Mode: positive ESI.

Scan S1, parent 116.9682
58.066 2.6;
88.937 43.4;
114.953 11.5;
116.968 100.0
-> Reads as inorganic or metal-containing ion. Confidence 0.80. Observed at 7.2 min.

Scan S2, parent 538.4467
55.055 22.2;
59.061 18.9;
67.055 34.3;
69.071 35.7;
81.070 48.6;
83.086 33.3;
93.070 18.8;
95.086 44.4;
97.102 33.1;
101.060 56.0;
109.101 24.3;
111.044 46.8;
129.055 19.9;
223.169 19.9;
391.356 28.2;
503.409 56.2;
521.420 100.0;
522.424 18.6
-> Tentative composition C32H60NO5+. A better scan would help confirm this. Confidence 0.71. Observed at 7.0 min.
Fragment ions: 55.055 C4H7+ | 67.055 C5H7+ | 69.071 C5H9+ | 81.070 C6H9+ | 83.086 C6H11+ | 93.070 C7H9+ | 95.086 C7H11+ | 97.102 C7H13+ | 101.060 C5H9O2+ | 109.101 C8H13+ | 111.044 C6H7O2+ | 129.055 C6H9O3+ | 223.169 C14H23O2+ | 521.420 C32H57O5+ (loss of NH3)

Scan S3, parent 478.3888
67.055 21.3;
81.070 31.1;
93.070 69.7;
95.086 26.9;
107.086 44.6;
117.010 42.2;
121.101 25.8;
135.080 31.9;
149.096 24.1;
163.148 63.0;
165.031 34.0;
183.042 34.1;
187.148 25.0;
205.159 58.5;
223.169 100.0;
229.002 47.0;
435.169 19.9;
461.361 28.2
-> Tentative composition C29H52NO4+. Confidence 0.52. Observed at 7.0 min.
Fragment ions: 67.055 C5H7+ | 81.070 C6H9+ | 93.070 C7H9+ | 95.086 C7H11+ | 107.086 C8H11+ | 121.101 C9H13+ | 135.080 C9H11O+ | 149.096 C10H13O+ | 163.148 C12H19+ | 187.148 C14H19+ | 205.159 C14H21O+ | 223.169 C14H23O2+

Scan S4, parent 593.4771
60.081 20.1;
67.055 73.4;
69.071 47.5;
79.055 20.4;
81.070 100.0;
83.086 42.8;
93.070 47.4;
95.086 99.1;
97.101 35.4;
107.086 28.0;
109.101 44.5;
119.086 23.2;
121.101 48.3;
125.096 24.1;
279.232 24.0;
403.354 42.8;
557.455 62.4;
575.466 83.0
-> Tentative composition C36H65O6+. Confidence 0.76. Observed at 7.2 min.
Fragment ions: 67.055 C5H7+ | 69.071 C5H9+ | 79.055 C6H7+ | 81.070 C6H9+ | 83.086 C6H11+ | 93.070 C7H9+ | 95.086 C7H11+ | 97.101 C7H13+ | 107.086 C8H11+ | 109.101 C8H13+ | 119.086 C9H11+ | 121.101 C9H13+ | 125.096 C8H13O+

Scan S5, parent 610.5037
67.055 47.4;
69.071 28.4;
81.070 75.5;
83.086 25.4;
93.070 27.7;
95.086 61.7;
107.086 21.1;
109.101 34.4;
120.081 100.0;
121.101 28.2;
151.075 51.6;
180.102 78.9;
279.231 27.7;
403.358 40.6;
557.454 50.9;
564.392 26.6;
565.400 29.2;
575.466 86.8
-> Tentative composition C36H68NO6+. Confidence 0.89. Observed at 7.2 min.
Fragment ions: 67.055 C5H7+ | 69.071 C5H9+ | 81.070 C6H9+ | 83.086 C6H11+ | 93.070 C7H9+ | 95.086 C7H11+ | 107.086 C8H11+ | 109.101 C8H13+ | 121.101 C9H13+ | 151.075 C9H11O2+ | 180.102 C10H14NO2+ | 403.358 C27H47O2+

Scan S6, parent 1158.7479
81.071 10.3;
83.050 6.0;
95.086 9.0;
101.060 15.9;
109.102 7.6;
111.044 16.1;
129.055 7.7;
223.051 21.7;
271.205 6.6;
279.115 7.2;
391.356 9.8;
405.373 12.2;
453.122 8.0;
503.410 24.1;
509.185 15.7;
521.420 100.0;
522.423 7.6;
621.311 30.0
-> Small ions: 129.055 C6H9O3+, 111.044 C6H7O2+, 109.102 C8H13+, 101.060 C5H9O2+, 95.086 C7H11+, 83.050 C5H7O+, 81.071 C6H9+. Observed at 7.0 min.

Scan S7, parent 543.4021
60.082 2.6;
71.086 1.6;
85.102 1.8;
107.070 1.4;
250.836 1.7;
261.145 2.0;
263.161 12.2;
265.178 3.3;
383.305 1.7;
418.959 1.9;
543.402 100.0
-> Tentative composition C32H56NaO5+. This ion alone may not settle the call. Observed at 7.2 min.

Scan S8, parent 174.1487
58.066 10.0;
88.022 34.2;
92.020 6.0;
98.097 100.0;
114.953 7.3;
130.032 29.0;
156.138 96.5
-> Ion formula C9H20NO2+; adduct and structure open. Confidence 1.00. Observed at 7.2 min.
Fragment ions: 58.066 C3H8N+ | 98.097 C6H12N+ (loss of C3H8O2) | 156.138 C9H18NO+ (loss of H2O)
Candidates for C9H21NO3 [M+H-H2O]+, with the chance of each: Triisopropanolamine, CC(O)CN(CC(C)O)CC(C)O (0.30) | not listed (0.70)

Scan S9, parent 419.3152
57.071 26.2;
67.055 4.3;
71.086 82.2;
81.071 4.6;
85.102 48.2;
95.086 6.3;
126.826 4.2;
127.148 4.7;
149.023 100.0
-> Ion C26H43O4+, likely [M+H]+ of C26H42O4; structure open. Likely class: Benzene and substituted derivatives. Confidence 0.97. Observed at 7.2 min.
Fragment ions: 57.071 C4H9+ | 67.055 C5H7+ | 71.086 C5H11+ | 81.071 C6H9+ | 85.102 C6H13+ | 95.086 C7H11+ | 127.148 C9H19+ | 149.023 C8H5O3+
Candidates for C26H42O4 [M+H]+, with the chance of each: Diisononyl phthalate, CC(C)CCCCCCOC(=O)c1ccccc1C(=O)OCCCCCCC(C)C (0.30) | Bis(3,5,5-trimethylhexyl) phthalate, CC(CCOC(=O)c1ccccc1C(=O)OCCC(C)CC(C)(C)C)CC(C)(C)C (0.05) | bis(2,4-dimethylheptyl) benzene-1,2-dicarboxylate, CCCC(C)CC(C)COC(=O)c1ccccc1C(=O)OCC(C)CC(C)CCC (0.03) | not listed (0.62)

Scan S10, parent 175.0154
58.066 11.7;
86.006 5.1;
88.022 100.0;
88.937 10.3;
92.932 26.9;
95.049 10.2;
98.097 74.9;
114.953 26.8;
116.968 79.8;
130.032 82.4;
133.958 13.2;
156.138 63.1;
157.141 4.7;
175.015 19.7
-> Precursor loses HPO3 to 95.049. Small ions: 95.049 C6H7O+. Observed at 7.0 min.

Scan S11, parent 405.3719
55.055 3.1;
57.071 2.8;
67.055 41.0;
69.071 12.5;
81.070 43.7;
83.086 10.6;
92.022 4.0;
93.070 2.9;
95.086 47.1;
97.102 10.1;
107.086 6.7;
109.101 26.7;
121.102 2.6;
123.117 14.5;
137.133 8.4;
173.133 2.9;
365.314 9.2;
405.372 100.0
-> Ion C27H49O2+, likely [M+H]+ of C27H48O2; structure open. Likely class: Fatty Acyls. Confidence 0.86. Observed at 7.0 min.
Fragment ions: 55.055 C4H7+ | 57.071 C4H9+ | 67.055 C5H7+ | 69.071 C5H9+ | 81.070 C6H9+ | 83.086 C6H11+ | 93.070 C7H9+ | 95.086 C7H11+ | 97.102 C7H13+ | 107.086 C8H11+ | 109.101 C8H13+ | 121.102 C9H13+ | 123.117 C9H15+ | 137.133 C10H17+ | 173.133 C13H17+ | 405.372 precursor

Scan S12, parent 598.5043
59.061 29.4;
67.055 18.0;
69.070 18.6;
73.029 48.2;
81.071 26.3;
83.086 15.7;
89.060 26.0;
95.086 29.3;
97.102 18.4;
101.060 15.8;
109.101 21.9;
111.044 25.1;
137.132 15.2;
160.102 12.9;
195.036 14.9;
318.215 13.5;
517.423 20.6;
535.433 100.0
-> Tentative composition C35H68NO6+. Observed at 7.0 min.

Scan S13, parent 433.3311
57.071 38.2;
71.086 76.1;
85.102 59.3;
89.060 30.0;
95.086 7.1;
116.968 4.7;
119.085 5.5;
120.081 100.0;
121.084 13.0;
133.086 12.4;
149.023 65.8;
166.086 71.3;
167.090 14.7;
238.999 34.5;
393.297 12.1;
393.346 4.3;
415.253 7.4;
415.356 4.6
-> Small ions: 149.023 C8H5O3+, 133.086 C6H13O3+, 120.081 C8H10N+, 119.085 C9H11+, 95.086 C7H11+, 89.060 C4H9O2+, 85.102 C6H13+, 71.086 C5H11+. Commonly read as 149.023 (phthalate), 120.081 (phenylalanine immonium), 89.060 (polyethylene glycol unit), though other structures fit. Observed at 7.1 min.

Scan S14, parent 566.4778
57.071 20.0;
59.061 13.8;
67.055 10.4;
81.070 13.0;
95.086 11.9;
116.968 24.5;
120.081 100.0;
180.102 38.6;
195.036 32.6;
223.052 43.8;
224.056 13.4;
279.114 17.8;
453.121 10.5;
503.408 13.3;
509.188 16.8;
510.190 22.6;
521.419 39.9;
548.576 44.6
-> Tentative composition C34H64NO5+. A better scan would help confirm this. Observed at 7.0 min.

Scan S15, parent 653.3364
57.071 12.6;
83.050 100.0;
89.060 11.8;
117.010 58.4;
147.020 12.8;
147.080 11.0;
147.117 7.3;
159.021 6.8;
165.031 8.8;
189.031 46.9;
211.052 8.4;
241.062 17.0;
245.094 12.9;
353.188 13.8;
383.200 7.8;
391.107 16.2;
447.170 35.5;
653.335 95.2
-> Small ions: 89.060 C4H9O2+, 83.050 C5H7O+. Observed at 7.1 min.

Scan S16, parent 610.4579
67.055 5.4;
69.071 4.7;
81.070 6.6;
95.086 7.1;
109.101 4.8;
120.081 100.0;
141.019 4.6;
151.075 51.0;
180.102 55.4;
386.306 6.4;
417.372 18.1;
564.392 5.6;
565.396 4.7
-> Tentative composition C37H60N3O4+. Confidence 0.57. Observed at 7.1 min.
Fragment ions: 67.055 C5H7+ | 69.071 C5H9+ | 81.070 C6H9+ | 95.086 C7H11+ | 109.101 C8H13+ | 120.081 C8H10N+ | 141.019 C6H5O4+ | 151.075 C9H11O2+ | 180.102 C10H14NO2+ | 386.306 C25H40NO2+ | 417.372 C26H47N3O+•

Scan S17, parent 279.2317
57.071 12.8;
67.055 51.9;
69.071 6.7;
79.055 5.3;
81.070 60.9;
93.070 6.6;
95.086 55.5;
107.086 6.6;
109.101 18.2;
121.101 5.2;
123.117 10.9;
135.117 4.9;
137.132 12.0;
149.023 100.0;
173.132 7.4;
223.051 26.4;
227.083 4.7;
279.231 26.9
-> Ion formula C18H31O2+; adduct and structure open. Confidence 1.00. Observed at 7.0 min.
Fragment ions: 57.071 C4H9+ | 67.055 C5H7+ | 69.071 C5H9+ | 79.055 C6H7+ | 81.070 C6H9+ | 93.070 C7H9+ | 95.086 C7H11+ | 107.086 C8H11+ | 109.101 C8H13+ | 121.101 C9H13+ | 123.117 C9H15+ | 135.117 C10H15+ | 137.132 C10H17+ | 279.231 precursor

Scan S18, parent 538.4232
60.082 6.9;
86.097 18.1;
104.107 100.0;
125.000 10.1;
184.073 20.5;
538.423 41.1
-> Ion C28H61NO6P+, likely [M+H]+ of C28H60NO6P; structure open. Confidence 0.88. Observed at 7.2 min.
Fragment ions: 60.082 C3H10N+ | 86.097 C5H12N+ | 104.107 C5H14NO+ | 125.000 C2H6O4P+ | 184.073 C5H15NO4P+ | 538.423 precursor

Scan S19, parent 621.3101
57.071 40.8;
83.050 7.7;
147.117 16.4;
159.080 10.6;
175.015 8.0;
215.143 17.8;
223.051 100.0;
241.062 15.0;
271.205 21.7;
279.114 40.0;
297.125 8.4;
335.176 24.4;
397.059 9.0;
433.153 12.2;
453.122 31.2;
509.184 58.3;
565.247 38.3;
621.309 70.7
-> Ion C33H51O7P2+, likely [M+H]+ of C33H50O7P2; structure open. Observed at 7.1 min.

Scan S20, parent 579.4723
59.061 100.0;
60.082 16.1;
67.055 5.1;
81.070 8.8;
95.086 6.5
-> Small ions: 95.086 C7H11+, 81.070 C6H9+, 67.055 C5H7+. Observed at 7.1 min.

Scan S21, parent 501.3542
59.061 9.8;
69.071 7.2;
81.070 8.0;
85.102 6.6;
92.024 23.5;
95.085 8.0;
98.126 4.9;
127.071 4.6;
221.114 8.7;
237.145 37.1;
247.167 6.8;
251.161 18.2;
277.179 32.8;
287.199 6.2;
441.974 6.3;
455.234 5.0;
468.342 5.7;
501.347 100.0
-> Small ions: 95.085 C7H11+, 85.102 C6H13+, 81.070 C6H9+, 69.071 C5H9+. Observed at 7.0 min.

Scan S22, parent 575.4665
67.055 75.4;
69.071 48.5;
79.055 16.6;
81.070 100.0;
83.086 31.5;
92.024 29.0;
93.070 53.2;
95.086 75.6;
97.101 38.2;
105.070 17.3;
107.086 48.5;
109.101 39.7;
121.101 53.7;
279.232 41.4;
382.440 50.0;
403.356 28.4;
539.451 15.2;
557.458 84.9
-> Tentative composition C36H63O5+. Confidence 0.86. Observed at 7.2 min.
Fragment ions: 67.055 C5H7+ | 69.071 C5H9+ | 79.055 C6H7+ | 81.070 C6H9+ | 83.086 C6H11+ | 93.070 C7H9+ | 95.086 C7H11+ | 97.101 C7H13+ | 105.070 C8H9+ | 107.086 C8H11+ | 109.101 C8H13+ | 121.101 C9H13+ | 279.232 C18H31O2+ | 557.458 C36H61O4+ (loss of H2O)

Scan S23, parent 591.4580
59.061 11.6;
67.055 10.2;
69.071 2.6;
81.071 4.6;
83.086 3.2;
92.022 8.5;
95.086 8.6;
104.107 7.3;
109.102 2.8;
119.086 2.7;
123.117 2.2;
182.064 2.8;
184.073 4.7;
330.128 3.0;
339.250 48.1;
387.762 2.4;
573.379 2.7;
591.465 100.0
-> Small ions: 119.086 C9H11+, 109.102 C8H13+, 104.107 C5H14NO+, 95.086 C7H11+, 83.086 C6H11+, 81.071 C6H9+, 67.055 C5H7+. Commonly read as 104.107 (choline), though other structures fit. Tentative formulas, best first: C31H63N2O8+ (67% of fragment height). Observed at 7.0 min.

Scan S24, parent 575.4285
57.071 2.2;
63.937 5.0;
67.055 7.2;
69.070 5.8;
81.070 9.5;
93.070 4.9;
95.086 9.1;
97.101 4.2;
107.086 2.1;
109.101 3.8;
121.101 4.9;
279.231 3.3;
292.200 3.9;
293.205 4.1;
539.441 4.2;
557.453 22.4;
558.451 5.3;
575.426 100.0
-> Small ions: 121.101 C9H13+, 109.101 C8H13+, 107.086 C8H11+, 97.101 C7H13+, 95.086 C7H11+, 93.070 C7H9+, 81.070 C6H9+, 69.070 C5H9+. Observed at 7.1 min.

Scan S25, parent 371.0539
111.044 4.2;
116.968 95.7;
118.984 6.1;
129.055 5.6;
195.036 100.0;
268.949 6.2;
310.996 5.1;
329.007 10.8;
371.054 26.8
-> Reads as metal adduct ion. Confidence 0.78. Observed at 7.0 min.

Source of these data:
Organism: Homo sapiens
Instrument: Q-Exactive MS
Study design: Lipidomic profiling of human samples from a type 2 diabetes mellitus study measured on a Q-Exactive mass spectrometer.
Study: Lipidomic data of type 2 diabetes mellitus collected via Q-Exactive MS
